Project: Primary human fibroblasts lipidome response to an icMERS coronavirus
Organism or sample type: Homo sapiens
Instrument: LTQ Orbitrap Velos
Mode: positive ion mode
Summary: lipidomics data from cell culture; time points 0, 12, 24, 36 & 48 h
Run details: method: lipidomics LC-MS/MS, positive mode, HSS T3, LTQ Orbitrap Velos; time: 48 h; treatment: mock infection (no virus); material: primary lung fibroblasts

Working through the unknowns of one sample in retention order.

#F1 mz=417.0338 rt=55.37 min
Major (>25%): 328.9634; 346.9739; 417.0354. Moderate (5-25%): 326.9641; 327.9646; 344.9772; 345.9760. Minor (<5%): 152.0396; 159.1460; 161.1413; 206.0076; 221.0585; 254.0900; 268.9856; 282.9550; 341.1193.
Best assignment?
Reads as inorganic or metal-containing ion. (p = 0.80)

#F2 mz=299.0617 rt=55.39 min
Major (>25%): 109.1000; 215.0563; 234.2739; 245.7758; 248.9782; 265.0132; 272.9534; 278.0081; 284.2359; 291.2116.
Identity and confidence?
Ion formula probably C12H16N2O3PS+. This scan alone may not settle the call.

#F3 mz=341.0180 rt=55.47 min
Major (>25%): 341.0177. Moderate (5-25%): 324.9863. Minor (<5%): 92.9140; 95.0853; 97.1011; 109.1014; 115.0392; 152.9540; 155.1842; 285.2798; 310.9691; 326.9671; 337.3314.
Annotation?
Fragments with one fitting formula: 109.1014 C8H13+, 95.0853 C7H11+. Ranked ion formulas (unconfirmed): C10H15O9P2+ 0.31. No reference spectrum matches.

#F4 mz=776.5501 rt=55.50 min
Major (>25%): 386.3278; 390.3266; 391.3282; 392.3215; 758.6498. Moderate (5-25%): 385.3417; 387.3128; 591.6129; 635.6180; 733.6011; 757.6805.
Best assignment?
Ion formula probably C45H77NO7P+. The selected precursor is its M+2 isotope peak.

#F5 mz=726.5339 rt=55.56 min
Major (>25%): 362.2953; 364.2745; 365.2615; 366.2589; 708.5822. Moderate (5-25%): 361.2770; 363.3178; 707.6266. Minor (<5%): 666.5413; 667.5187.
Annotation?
Ion formula probably C41H75NO7P+. The selected precursor is its M+2 isotope peak. (p = 0.77)

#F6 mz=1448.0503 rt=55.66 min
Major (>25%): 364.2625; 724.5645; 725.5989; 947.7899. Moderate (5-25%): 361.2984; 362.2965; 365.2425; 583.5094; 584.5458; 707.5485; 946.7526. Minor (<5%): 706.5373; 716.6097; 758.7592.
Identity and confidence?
Composition C82H149N2O14P2+; not identified further. This ion alone may not settle the call. Some main peaks are unassigned, so the spectrum may be mixed.

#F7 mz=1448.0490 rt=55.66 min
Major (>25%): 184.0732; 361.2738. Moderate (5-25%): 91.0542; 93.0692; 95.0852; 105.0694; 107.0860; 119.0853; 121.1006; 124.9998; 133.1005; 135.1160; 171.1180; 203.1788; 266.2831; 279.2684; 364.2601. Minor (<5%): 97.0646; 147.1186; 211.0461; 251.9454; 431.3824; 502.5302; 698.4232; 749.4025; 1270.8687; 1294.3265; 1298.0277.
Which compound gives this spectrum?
A weak lead: PE O-36:5, C41H74NO7P, [2M+H]+. This ion alone may not settle the call. (p = 0.51).
Annotated peaks: 431.3824 C24H51N2O4+; 364.2601 C18H39NO4P+; 361.2738 C23H37O3+; 279.2684 C19H35O+; 266.2831 C18H36N+; 203.1788 C15H23+; 184.0732 C5H15NO4P+; 135.1160 C10H15+; 133.1005 C10H13+; 124.9998 C2H6O4P+; 121.1006 C9H13+; 119.0853 C9H11+; 107.0860 C8H11+; 105.0694 C8H9+; 95.0852 C7H11+; 93.0692 C7H9+; 91.0542 C7H7+

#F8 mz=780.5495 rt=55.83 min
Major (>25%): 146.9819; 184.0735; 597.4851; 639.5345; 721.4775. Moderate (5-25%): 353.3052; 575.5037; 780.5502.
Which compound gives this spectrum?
Ion formula probably C42H80NNaO8P+. Likely class: Glycerophospholipids. (p = 0.64).
Annotated peaks: 780.5502 precursor; 721.4775 C39H71NaO8P+ (C3H9N lost); 575.5037 C37H67O4+; 353.3052 C22H41O3+; 146.9819 C2H5NaO4P+

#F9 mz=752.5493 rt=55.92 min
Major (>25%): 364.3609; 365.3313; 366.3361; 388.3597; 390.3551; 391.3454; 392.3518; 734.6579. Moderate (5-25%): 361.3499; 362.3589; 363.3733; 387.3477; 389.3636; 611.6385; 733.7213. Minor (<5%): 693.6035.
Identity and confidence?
Ion formula probably C43H77NO7P+. The selected precursor is its M+2 isotope peak. (p = 0.83)

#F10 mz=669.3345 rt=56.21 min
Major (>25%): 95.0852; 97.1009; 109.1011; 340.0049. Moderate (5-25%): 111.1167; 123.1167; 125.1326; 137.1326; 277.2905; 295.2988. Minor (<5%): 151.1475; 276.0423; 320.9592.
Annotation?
Fragments with one fitting formula: 137.1326 C10H17+, 125.1326 C9H17+, 123.1167 C9H15+, 111.1167 C8H15+, 109.1011 C8H13+, 97.1009 C7H13+, 95.0852 C7H11+. No confident formula. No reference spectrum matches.

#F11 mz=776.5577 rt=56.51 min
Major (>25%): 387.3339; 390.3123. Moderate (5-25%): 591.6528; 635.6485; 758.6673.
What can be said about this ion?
Composition C45H79NO7P+; not identified further. This scan alone may not settle the call. (p = 0.98).
Annotated peaks: 390.3123 C21H45NO3P+

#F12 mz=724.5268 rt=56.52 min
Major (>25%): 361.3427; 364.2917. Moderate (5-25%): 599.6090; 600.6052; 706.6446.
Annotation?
Composition C41H75NO7P+; not identified further. This scan alone may not settle the call.

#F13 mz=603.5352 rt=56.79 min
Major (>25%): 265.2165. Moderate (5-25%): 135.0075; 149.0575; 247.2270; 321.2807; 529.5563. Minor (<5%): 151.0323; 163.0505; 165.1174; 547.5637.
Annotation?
Likely formula C39H72O5 ([M+H-H2O]+, ion C39H71O4+). Likely class: Glycerolipids. This scan alone may not settle the call. (p = 0.90).
Annotated peaks: 265.2165 C17H29O2+; 247.2270 C14H31O3+

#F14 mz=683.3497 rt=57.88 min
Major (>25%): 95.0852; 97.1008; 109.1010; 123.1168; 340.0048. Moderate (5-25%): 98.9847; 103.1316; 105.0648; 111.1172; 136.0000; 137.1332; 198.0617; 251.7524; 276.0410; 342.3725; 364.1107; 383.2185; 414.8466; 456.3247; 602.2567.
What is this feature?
Fragments with one fitting formula: 123.1168 C9H15+, 111.1172 C8H15+, 109.1010 C8H13+, 97.1008 C7H13+, 95.0852 C7H11+. No confident formula. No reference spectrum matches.

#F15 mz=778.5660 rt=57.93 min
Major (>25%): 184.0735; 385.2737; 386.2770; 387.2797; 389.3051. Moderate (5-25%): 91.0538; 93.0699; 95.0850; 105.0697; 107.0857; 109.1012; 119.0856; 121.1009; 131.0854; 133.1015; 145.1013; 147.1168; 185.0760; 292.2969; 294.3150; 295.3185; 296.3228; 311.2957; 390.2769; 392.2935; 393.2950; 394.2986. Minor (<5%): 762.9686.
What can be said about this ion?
Fragments with one fitting formula: 147.1168 C11H15+, 145.1013 C11H13+, 133.1015 C10H13+, 131.0854 C10H11+, 121.1009 C9H13+, 119.0856 C9H11+, 109.1012 C8H13+, 107.0857 C8H11+, 105.0697 C8H9+, 95.0850 C7H11+, 93.0699 C7H9+, 91.0538 C7H7+. No confident formula. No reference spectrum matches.

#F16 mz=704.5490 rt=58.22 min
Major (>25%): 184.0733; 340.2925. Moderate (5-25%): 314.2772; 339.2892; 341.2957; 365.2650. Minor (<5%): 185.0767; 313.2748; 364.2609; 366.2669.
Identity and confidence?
Probably PE O-34:2, C39H76NO7P, as [M+H]+. The selected precursor is its M+2 isotope peak. (p = 0.71)

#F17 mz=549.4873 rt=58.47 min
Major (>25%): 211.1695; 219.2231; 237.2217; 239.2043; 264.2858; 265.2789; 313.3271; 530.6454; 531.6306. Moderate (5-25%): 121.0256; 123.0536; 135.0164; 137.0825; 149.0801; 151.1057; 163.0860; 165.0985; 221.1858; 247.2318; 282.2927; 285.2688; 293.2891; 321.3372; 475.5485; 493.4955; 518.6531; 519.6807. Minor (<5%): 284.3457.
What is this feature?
Ion formula probably C35H65O4+.

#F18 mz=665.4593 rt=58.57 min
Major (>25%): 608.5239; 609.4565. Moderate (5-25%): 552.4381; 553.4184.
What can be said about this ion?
Ion formula probably C42H64O4P+. The selected precursor is its M+2 isotope peak.

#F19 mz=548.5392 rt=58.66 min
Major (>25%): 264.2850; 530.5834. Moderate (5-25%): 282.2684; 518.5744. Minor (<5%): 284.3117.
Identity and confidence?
Composition C36H70NO2+; not identified further. This scan alone may not settle the call. Some main peaks are unassigned, so the spectrum may be mixed.
